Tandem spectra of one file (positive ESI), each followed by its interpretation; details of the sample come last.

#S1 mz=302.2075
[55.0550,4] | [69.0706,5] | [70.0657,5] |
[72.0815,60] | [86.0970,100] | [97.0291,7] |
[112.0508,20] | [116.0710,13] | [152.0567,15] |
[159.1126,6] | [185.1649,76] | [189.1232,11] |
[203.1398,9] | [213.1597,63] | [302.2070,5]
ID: By mass alone: 116.0710 C5H10NO2+, 112.0508 C4H6N3O+, 97.0291 C5H5O2+, 86.0970 C5H12N+, 70.0657 C4H8N+. Often a marker: 86.0970 (leucine or isoleucine immonium); isomers are possible. Eluted at 1.3 min.

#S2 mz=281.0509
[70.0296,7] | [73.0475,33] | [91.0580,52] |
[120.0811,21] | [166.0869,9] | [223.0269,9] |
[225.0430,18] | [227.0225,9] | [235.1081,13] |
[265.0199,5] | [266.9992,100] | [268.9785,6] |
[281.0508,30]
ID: Reads as siloxane background ion. Eluted at 1.3 min.

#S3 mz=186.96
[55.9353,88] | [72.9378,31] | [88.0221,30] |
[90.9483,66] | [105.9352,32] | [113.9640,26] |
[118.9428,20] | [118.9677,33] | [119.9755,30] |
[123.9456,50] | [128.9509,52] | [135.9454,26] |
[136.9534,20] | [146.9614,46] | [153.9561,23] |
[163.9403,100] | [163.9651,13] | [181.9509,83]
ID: Reads as inorganic or metal-containing ion. Eluted at 1.3 min.

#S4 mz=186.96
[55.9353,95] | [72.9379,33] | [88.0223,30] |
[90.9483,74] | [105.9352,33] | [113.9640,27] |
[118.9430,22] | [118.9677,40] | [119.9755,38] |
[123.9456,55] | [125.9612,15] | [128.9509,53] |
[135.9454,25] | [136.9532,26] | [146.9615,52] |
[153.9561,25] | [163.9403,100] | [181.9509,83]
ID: Reads as inorganic or metal-containing ion. Eluted at 1.3 min.

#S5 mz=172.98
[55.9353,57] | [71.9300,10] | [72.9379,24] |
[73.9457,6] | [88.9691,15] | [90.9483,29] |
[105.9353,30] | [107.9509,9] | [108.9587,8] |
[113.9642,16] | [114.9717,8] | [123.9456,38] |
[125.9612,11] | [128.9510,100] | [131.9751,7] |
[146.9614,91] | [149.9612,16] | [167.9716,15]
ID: Reads as inorganic or metal-containing ion. Eluted at 1.4 min.

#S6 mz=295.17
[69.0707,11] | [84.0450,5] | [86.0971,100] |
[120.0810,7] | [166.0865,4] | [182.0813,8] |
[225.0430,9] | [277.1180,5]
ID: By mass alone: 120.0810 C8H10N+, 86.0971 C5H12N+, 84.0450 C4H6NO+. Often a marker: 86.0971 (leucine or isoleucine immonium); isomers are possible. Eluted at 1.3 min.

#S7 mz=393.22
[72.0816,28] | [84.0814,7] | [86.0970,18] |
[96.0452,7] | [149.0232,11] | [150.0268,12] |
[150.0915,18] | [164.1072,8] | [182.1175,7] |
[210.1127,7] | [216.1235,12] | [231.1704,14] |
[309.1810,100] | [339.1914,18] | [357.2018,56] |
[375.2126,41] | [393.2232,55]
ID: By mass alone: 164.1072 C10H14NO+, 150.0915 C9H12NO+, 149.0232 C8H5O3+, 86.0970 C5H12N+, 84.0814 C5H10N+. Often a marker: 86.0970 (leucine or isoleucine immonium); isomers are possible. Eluted at 1.3 min.

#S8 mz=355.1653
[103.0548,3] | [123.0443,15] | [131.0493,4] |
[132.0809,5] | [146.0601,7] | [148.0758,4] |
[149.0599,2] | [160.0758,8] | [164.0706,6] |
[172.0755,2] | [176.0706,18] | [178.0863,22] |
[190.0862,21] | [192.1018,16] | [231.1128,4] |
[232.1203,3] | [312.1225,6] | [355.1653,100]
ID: Possibly a dimer of the ion at 178.0863. By mass alone: 148.0758 C9H10NO+, 146.0601 C9H8NO+, 132.0809 C9H10N+, 123.0443 C7H7O2+, 103.0548 C8H7+. Eluted at 1.3 min.

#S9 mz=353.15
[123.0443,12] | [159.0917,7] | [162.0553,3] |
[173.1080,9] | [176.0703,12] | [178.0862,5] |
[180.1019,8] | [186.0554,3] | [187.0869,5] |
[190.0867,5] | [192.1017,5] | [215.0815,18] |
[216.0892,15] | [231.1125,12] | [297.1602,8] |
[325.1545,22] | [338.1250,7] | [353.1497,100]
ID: By mass alone: 173.1080 C11H13N2+, 159.0917 C10H11N2+, 123.0443 C7H7O2+. Often a marker: 159.0917 (tryptophan immonium); isomers are possible. Eluted at 1.3 min.

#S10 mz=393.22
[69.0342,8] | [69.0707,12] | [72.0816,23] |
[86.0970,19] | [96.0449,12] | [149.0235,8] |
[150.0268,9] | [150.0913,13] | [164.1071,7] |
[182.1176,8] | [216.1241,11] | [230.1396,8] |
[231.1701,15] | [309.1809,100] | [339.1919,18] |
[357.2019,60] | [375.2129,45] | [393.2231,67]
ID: By mass alone: 164.1071 C10H14NO+, 150.0913 C9H12NO+, 96.0449 C5H6NO+, 86.0970 C5H12N+. Often a marker: 86.0970 (leucine or isoleucine immonium); isomers are possible. Eluted at 1.3 min.

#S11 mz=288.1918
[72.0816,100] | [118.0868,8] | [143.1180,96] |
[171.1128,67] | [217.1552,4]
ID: By mass alone: 171.1128 C8H15N2O2+, 143.1180 C7H15N2O+, 118.0868 C5H12NO2+. Eluted at 1.4 min.

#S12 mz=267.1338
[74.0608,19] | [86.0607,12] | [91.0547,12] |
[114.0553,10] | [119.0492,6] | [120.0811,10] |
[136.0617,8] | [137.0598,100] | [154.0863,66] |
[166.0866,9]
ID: By mass alone: 166.0866 C9H12NO2+, 154.0863 C8H12NO2+, 136.0617 C5H6N5+, 120.0811 C8H10N+, 114.0553 C5H8NO2+, 91.0547 C7H7+, 86.0607 C4H8NO+. Eluted at 1.4 min.

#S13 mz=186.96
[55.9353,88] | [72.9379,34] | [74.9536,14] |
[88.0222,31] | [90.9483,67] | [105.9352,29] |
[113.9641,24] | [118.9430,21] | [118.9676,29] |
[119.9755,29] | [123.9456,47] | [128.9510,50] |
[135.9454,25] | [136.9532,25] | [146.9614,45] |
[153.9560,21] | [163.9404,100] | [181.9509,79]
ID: Reads as inorganic or metal-containing ion. Eluted at 1.4 min.

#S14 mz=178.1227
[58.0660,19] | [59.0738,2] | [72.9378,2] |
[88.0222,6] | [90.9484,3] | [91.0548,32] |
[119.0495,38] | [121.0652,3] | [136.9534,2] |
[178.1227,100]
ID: By mass alone: 121.0652 C8H9O+, 91.0548 C7H7+. Often a marker: 91.0548 (benzyl or tropylium); isomers are possible. Eluted at 1.4 min.

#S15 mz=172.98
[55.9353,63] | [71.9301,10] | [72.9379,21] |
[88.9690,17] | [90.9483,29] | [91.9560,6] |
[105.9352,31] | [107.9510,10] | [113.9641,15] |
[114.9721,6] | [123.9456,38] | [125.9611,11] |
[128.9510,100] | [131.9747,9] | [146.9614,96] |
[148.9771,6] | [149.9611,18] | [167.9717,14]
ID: Reads as inorganic or metal-containing ion. Eluted at 1.3 min.

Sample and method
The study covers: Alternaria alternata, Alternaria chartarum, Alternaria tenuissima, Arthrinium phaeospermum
MS platform: Q Exactive Plus
Preparation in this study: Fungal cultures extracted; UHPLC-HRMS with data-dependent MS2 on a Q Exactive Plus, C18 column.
Method: UHPLC-HRMS ddMS2 C18 Q Exactive Plus
Project: environmental fungi dataset 01
Repository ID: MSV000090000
